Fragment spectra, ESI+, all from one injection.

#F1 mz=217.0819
{58.0660, 103} "C3H8N+"
{70.0659, 85} "C4H8N+"
{80.0503, 75} "C5H6N+"
{84.0815, 104} "C5H10N+"
{102.0555, 864} "C4H8NO2+"
{111.0445, 74} "C6H7O2+"
{129.0703, 125}
{143.0816, 331} "C6H11N2O2+ loss of C2H2O3"
{161.1293, 83}
{171.0763, 123} "C7H11N2O3+ loss of CH2O2"
{173.0813, 93}
{189.0873, 999} "C7H13N2O4+ loss of CO"
{190.0901, 68}
{217.0821, 122} "precursor"
Annotation?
C8H13N2O5+; most likely C8H12N2O5 as [M+H]+. No structure assigned. Class: Carboxylic acids and derivatives. Retention time: 364 s.
Chance of each structure: 2-[4-(carboxymethyl)-3-oxopiperazin-1-yl]acetic acid, O=C(O)CN1CCN(CC(=O)O)C(=O)C1 as [M+H]+ (19%); Ethylenediaminetriacetic acid, O=C(O)CNCCN(CC(=O)O)CC(=O)O as [M+H-H2O]+ (13%); CC(C(=O)O)N1CC(C(=O)O)NCC1=O as [M+H]+ (in silico) (3%); none of these (65%)

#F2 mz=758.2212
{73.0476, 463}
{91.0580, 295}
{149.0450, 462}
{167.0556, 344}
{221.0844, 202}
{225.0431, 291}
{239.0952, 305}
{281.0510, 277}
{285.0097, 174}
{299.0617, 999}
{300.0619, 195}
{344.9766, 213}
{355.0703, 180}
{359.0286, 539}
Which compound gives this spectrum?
By mass alone: 149.0450 C5H9O5+. Retention time: 367 s.

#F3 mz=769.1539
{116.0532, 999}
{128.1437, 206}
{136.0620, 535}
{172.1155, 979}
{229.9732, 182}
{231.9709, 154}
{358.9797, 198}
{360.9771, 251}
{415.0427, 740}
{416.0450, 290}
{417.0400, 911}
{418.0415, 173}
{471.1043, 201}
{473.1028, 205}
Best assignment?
By mass alone: 136.0620 C5H6N5+, 128.1437 C8H18N+. Retention time: 369 s.

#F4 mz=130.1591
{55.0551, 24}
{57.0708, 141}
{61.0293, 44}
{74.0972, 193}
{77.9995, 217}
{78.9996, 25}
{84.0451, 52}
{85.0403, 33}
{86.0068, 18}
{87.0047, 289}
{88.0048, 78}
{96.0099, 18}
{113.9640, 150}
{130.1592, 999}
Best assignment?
Best ion formula, uncertain: C8H20N+. Retention time: 370 s.

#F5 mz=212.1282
{65.0064, 238}
{85.0291, 359} "C4H5O2+"
{86.0972, 76} "C5H12N+"
{88.0762, 86} "C4H10NO+"
{103.0395, 153} "C4H7O3+"
{113.0237, 861} "C5H5O3+ loss of C6H13N"
{114.0664, 77}
{115.0395, 233} "C5H7O3+ loss of C6H11N"
{131.0341, 105}
{166.0977, 316}
{168.0658, 164} "C8H10NO3+ loss of C3H8"
{194.1177, 361} "C11H16NO2+ loss of H2O"
{195.0329, 174}
{212.1288, 999} "precursor"
What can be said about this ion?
C11H18NO3+; most likely C11H17NO3 as [M+H]+. No structure assigned. Retention time: 372 s.

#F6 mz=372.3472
{73.0476, 84}
{89.0602, 49}
{91.0577, 44}
{103.0394, 112} "C4H7O3+"
{111.0446, 57} "C6H7O2+"
{129.0548, 58} "C6H9O3+"
{224.0671, 88}
{238.1302, 42}
{241.0929, 55}
{263.0594, 55}
{283.2633, 999} "C18H35O2+ loss of C4H11NO"
{284.2667, 175}
{285.0085, 65}
{372.3476, 124} "precursor"
Best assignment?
Best ion formula, uncertain: C22H46NO3+. Retention time: 372 s.

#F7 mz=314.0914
{57.0708, 66} "C4H9+"
{71.0863, 53} "C5H11+"
{85.1019, 46} "C6H13+"
{95.0861, 62} "C7H11+"
{97.0289, 676} "C5H5O2+"
{126.0550, 77} "C6H8NO2+"
{136.0619, 999} "C5H6N5+"
{143.0163, 64} "C6H7O2S+"
{164.0567, 55} "C6H6N5O+"
{178.0730, 48} "C7H8N5O+"
{182.0497, 310} "C6H8N5S+"
{296.0806, 53}
{312.3623, 204}
{314.0934, 61} "precursor"
Annotation?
C11H16N5O4S+; most likely C11H15N5O4S as [M+H]+. No structure assigned. Class: 5'-deoxyribonucleosides. Retention time: 374 s.
Chance of each structure for C11H15N5O4S [M+H]+: 5'-Deoxy-5'-(methylsulfinyl)adenosine, C[S+]([O-])CC1OC(n2cnc3c(N)ncnc32)C(O)C1O (30%); none of these (70%)

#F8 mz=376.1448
{73.0292, 106} "C3H5O2+"
{85.0290, 99} "C4H5O2+"
{97.0289, 58} "C5H5O2+"
{100.0760, 80}
{115.0395, 221} "C5H7O3+"
{116.0532, 70}
{125.0235, 70} "C6H5O3+"
{129.0183, 56} "C5H5O4+"
{133.0497, 999} "C5H9O4+"
{159.0651, 57} "C7H11O4+"
{179.0552, 534} "C6H11O6+"
{342.0731, 185}
{345.0616, 90}
{360.0846, 186}
Best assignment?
[M+NH4]+ of C12H22O12; probably Lactobionic acid, O=C(O)C(O)C(O)C(OC1OC(CO)C(O)C(O)C1O)C(O)CO or a near isomer. Class: Fatty Acyls. Retention time: 374 s.
Chance of each structure for C12H22O12 [M+NH4]+: Lactobionic acid, O=C(O)C(O)C(O)C(OC1OC(CO)C(O)C(O)C1O)C(O)CO (85%); none of these (15%)

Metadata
Organism: Streptomyces nojiriensis
Acquired on: Q Exactive HF
This injection: material: culture extract; strain: JCM 3382; genome: CP071139; genotype: wild type
Title: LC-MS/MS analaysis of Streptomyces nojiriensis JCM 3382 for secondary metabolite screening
Keywords: Streptomyces nojiriensis JCM 3382, antibiotics, nojirimycin, biosynthetic gene cluster, secondary metabolism, comparative genomics
Repository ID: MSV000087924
